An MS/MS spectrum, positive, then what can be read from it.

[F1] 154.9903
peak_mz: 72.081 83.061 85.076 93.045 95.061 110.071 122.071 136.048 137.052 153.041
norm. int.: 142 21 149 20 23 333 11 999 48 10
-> Reads as inorganic or metal-containing ion. This scan alone may not settle the call. Estimated probability 0.75. Eluted at 15 s.

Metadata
Source: Mus musculus
Acquired on: Q Exactive
Treatment: carnitine
Latitude and longitude as deposited: 35.19 N, 97.44 W
Method: C8 column, positive mode, Q Exactive
Material: heart slices
Extract: methanol-water (1:1)
Data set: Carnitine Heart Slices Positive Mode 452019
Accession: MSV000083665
